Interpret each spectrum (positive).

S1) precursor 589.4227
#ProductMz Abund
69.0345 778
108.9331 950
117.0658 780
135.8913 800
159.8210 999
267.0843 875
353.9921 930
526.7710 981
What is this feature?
Tentative composition C32H62O7P+. A better scan would help confirm this. Retention 19.1 min.

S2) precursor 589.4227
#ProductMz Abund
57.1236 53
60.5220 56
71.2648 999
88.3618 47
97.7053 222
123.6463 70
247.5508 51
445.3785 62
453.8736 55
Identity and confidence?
Tentative composition C32H62O7P+. A better scan would help confirm this. Some main peaks are unassigned, so the spectrum may be mixed. Retention 18.4 min.

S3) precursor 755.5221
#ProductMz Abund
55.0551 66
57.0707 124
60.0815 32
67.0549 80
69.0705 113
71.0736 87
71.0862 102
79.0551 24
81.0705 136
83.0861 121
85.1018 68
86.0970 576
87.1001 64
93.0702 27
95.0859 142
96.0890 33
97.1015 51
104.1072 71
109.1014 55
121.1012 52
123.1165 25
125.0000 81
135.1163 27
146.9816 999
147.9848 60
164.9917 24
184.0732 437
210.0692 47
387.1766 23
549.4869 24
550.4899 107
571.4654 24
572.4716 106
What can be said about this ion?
Fragments with one fitting formula: 104.1072 C5H14NO+, 95.0859 C7H11+, 86.0970 C5H12N+, 83.0861 C6H11+, 81.0705 C6H9+, 71.0862 C5H11+, 69.0705 C5H9+, 67.0549 C5H7+. Retention 18.3 min.

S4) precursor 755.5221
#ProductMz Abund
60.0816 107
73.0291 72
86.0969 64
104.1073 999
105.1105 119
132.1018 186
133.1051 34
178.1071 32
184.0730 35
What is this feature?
Fragments with one fitting formula: 104.1073 C5H14NO+, 86.0969 C5H12N+, 73.0291 C3H5O2+. Possible markers: 104.1073 (choline). Retention 19.4 min.

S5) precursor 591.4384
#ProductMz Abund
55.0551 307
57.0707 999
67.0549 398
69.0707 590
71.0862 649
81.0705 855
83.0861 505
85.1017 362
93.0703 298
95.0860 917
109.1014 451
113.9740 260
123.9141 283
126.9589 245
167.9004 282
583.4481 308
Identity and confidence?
Fragments with one fitting formula: 109.1014 C8H13+, 95.0860 C7H11+, 93.0703 C7H9+, 85.1017 C6H13+, 83.0861 C6H11+, 81.0705 C6H9+, 71.0862 C5H11+, 67.0549 C5H7+. Retention 19.6 min.

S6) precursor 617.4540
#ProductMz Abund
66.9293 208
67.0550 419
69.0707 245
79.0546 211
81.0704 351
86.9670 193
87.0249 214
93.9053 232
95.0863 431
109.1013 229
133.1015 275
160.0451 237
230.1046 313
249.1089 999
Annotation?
Tentative composition C34H66O7P+. A better scan would help confirm this. Retention 20.0 min.

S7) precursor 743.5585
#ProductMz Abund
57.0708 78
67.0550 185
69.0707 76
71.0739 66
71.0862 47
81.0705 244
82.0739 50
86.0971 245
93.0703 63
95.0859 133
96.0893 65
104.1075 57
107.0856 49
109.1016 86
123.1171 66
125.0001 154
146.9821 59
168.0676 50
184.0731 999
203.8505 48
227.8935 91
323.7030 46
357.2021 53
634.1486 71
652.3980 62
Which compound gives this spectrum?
Fragments with one fitting formula: 123.1171 C9H15+, 109.1016 C8H13+, 104.1075 C5H14NO+, 95.0859 C7H11+, 93.0703 C7H9+, 86.0971 C5H12N+, 81.0705 C6H9+. Retention 19.0 min.

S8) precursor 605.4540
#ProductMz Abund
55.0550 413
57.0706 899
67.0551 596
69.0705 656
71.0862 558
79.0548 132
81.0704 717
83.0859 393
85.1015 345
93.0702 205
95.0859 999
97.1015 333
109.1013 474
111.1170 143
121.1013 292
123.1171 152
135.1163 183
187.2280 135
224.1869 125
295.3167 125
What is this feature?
A weak lead: PA O-30:1, C33H65O7P, [M+H]+. A better scan would help confirm this. Retention 19.9 min.

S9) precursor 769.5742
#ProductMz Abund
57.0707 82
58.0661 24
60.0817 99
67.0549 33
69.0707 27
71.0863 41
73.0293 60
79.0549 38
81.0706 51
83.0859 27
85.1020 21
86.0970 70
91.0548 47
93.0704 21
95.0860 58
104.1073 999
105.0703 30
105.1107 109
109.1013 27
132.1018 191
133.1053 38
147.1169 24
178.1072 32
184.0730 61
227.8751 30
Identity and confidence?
Fragments with one fitting formula: 104.1073 C5H14NO+, 95.0860 C7H11+, 86.0970 C5H12N+, 81.0706 C6H9+. Possible markers: 104.1073 (choline). Retention 20.4 min.

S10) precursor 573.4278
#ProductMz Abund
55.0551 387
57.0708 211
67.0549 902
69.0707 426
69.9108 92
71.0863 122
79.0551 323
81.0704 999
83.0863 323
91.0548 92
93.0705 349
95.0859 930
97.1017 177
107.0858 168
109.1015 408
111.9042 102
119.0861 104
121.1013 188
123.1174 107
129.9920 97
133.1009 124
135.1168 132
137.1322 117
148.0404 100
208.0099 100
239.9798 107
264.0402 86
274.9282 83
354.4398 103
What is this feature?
Tentative formulas, best first: C32H62O6P+ (score 0.40, explains 62%). Fragments with one fitting formula: 109.1015 C8H13+, 107.0858 C8H11+, 97.1017 C7H13+, 95.0859 C7H11+, 93.0705 C7H9+, 83.0863 C6H11+, 81.0704 C6H9+, 67.0549 C5H7+. Retention 19.6 min.

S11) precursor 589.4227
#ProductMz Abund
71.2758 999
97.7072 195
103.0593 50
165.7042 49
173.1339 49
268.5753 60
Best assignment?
Tentative composition C32H62O7P+. A better scan would help confirm this. Some main peaks are unassigned, so the spectrum may be mixed. Retention 18.7 min.

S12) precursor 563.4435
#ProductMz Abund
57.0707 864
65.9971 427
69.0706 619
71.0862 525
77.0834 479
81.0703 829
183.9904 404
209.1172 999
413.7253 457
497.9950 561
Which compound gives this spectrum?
Ion C36H60NaO3+, likely [M+Na]+ of C36H60O3; structure open. A better scan would help confirm this. Retention 20.3 min.
Chance of each structure for C36H60O3 [M+Na]+: 0.12 CC(=O)CCCCCCC(=O)OC1CCC2(C)C(=CCC3C2CCC2(C)C(C(C)CCCC(C)C)CCC32)C1; 0.11 CC(C)CCCC(C)C1CCC2C3CC=C4CC(OC(=O)CCCCCCCC=O)CCC4(C)C3CCC12C; 0.77 other

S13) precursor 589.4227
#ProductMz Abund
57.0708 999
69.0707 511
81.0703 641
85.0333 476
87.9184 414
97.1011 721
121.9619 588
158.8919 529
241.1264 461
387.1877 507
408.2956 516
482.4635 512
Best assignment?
Tentative composition C32H62O7P+. A better scan would help confirm this. Retention 19.6 min.

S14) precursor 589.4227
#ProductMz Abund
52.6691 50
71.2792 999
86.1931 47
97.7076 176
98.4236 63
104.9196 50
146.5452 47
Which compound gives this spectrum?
Tentative composition C32H62O7P+. A better scan would help confirm this. Some main peaks are unassigned, so the spectrum may be mixed. Retention 18.8 min.

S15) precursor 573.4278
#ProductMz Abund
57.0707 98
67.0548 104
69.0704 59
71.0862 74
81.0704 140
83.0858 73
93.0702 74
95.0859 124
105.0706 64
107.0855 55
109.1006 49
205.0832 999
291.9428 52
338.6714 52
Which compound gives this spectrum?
Peaks explained: 95.0859 C7H11+, 81.0704 C6H9+, 67.0548 C5H7+, 57.0707 C4H9+. Tentative composition C37H58NaO3+. Retention 20.0 min.

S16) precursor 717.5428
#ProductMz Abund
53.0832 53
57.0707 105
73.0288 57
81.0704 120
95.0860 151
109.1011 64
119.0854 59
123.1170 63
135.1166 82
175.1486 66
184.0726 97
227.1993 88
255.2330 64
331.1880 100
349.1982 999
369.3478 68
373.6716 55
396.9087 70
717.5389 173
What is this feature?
Fragment formulas: 95.0860 C7H11+, 81.0704 C6H9+, 57.0707 C4H9+. Tentative composition C45H74NaO5+. Retention 20.5 min.

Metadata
Organism: Homo sapiens
Mass spectrometer: Q Exactive Plus
Material: blood plasma
Extract: MTBE/methanol
Study: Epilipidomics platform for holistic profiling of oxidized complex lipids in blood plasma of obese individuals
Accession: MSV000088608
